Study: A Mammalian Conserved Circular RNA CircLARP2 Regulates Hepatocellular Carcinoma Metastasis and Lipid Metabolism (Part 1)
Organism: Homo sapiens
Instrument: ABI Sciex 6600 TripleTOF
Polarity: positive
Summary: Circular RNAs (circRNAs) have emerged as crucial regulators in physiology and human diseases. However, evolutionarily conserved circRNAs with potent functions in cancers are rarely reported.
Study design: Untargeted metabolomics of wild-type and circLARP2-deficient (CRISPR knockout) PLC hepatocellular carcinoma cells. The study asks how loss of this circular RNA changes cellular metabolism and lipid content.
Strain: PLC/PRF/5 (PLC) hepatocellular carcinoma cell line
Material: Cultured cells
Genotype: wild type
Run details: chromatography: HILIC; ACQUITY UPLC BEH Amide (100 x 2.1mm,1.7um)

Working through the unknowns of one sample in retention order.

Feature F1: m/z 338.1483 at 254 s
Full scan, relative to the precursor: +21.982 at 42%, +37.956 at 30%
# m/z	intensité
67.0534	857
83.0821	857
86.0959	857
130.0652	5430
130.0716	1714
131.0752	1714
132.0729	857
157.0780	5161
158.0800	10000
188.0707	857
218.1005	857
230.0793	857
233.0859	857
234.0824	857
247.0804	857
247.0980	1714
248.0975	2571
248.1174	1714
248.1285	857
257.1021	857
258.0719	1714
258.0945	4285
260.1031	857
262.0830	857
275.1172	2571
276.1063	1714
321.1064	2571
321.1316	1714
By mass alone: 130.0652 C9H8N+, 86.0959 C5H12N+.

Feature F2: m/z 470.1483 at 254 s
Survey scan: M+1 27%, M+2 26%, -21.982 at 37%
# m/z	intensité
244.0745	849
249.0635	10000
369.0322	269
Unknown.

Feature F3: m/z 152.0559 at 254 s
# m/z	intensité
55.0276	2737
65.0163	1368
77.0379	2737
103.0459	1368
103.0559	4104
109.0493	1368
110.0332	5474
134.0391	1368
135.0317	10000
Ion formula probably C5H6N5O+. This spectrum alone may not be enough to confirm it.

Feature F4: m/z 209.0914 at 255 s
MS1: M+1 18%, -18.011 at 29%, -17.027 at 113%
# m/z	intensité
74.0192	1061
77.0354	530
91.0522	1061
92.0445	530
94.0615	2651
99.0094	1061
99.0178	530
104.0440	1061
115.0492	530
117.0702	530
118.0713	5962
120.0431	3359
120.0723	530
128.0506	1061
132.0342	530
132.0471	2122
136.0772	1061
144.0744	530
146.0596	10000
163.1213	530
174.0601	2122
Tentatively Kynurenine, Nc1ccccc1C(=O)CC(N)C(=O)O or a related isomer (C10H12N2O3, [M+H]+).

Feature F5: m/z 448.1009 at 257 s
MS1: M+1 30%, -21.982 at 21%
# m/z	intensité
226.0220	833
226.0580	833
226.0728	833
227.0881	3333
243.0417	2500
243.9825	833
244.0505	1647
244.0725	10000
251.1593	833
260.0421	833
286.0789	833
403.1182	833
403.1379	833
Candidate ion formulas, none certain: C16H22N3O10S+ 0.09.

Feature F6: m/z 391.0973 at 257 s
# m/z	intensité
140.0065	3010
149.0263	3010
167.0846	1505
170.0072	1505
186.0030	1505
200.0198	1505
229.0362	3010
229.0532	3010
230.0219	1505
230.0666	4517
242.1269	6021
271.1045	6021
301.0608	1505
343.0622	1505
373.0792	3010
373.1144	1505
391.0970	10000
Candidate ion formulas, none certain: C14H19N2O11+ 0.23. The spectrum may be mixed.

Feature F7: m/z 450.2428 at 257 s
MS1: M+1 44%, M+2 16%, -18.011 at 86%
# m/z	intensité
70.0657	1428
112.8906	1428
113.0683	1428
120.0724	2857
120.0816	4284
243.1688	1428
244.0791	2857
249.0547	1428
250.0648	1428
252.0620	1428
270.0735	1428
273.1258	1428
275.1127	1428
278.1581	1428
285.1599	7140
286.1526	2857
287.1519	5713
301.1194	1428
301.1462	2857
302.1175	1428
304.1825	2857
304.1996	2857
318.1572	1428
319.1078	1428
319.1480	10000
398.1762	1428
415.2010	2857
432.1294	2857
Neutral losses: C6H10O4 to 304.1825. By mass alone: 70.0657 C4H8N+.

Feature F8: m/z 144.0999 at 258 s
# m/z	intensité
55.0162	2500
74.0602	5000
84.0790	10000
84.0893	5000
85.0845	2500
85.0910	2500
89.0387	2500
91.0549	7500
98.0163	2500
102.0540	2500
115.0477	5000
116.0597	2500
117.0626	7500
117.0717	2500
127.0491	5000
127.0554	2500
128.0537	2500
Neutral losses: C2H4O2 to 84.0790. By mass alone: 102.0540 C4H8NO2+, 74.0602 C3H8NO+. The spectrum may be mixed.

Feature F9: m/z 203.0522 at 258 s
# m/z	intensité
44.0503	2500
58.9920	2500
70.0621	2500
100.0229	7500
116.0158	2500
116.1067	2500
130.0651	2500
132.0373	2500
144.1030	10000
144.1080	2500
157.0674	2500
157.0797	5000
By mass alone: 130.0651 C9H8N+.

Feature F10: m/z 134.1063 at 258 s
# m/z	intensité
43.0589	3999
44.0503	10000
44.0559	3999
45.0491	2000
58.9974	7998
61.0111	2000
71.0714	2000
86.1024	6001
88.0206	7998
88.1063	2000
Neutral losses: CH4S to 86.1024. The spectrum may be mixed.

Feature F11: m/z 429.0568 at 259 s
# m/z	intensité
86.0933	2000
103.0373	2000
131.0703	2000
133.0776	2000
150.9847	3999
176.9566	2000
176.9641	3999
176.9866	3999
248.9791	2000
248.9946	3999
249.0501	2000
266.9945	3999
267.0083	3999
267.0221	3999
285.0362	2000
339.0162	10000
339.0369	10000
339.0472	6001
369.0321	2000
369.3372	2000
Neutral losses: C6H12O6 to 248.9946. By mass alone: 103.0373 C4H7O3+.

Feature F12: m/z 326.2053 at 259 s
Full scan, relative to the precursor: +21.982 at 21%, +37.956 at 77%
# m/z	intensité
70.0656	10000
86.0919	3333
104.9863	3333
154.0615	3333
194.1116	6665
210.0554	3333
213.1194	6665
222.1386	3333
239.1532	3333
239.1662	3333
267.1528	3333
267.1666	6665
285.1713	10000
Ion formula probably C16H28N3O4+. This spectrum alone may not be enough to confirm it. Some main peaks are unassigned, so the spectrum may be mixed.

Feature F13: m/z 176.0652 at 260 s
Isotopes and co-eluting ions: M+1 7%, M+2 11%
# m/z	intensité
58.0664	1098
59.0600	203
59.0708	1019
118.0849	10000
No confident match or formula.

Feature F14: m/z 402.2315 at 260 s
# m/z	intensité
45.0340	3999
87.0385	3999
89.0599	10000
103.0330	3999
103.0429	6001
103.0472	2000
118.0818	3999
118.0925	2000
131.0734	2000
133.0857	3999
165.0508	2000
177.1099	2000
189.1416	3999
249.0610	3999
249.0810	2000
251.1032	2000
By mass alone: 89.0599 C4H9O2+, 45.0340 C2H5O+.

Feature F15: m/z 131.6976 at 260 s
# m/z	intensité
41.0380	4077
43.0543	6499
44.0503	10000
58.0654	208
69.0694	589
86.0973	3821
No confident match or formula. The spectrum may be mixed.

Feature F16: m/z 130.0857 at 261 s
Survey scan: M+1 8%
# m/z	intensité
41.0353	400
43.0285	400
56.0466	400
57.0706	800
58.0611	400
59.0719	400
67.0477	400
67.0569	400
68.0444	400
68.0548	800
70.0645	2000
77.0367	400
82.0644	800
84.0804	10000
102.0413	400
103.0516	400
C6H12NO2+; most likely C6H11NO2 as [M+H]+. No structure assigned. Likely class: Carboxylic acids and derivatives.
Structure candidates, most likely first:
  Pipecolic acid, O=C(O)C1CCCCN1 as [M+H]+ 0.13
  2-amino-6-hydroxyhexanoic acid, NC(CCCCO)C(=O)O as [M+H-H2O]+ 0.03
  something else 0.84
Peaks:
  57.0706 C4H9+ (loss of C2H3NO2)
  70.0645 C4H8N+ (loss of C2H4O2)
  82.0644 C5H8N+ (loss of CH4O2)
  84.0804 C5H10N+ (loss of CH2O2)

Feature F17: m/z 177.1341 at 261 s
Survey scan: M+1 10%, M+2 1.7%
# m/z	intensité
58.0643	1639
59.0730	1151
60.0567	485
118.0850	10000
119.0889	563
Ion formula probably C6H17N4O2+.
Peaks:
  58.0643 C3H8N+
  118.0850 C5H12NO2+ (loss of CH5N3)

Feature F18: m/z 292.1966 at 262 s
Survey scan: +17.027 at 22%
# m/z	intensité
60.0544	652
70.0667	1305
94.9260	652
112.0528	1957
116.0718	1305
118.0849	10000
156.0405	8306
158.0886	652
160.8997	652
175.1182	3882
By mass alone: 118.0849 C5H12NO2+, 116.0718 C5H10NO2+.

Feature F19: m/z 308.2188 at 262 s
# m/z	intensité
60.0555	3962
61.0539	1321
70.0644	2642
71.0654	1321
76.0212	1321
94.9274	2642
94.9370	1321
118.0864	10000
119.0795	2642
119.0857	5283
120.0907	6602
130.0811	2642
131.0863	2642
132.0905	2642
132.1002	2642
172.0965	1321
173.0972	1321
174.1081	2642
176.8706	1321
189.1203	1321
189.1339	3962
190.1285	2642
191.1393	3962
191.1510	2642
By mass alone: 131.0863 C10H11+, 118.0864 C5H12NO2+, 70.0644 C4H8N+.
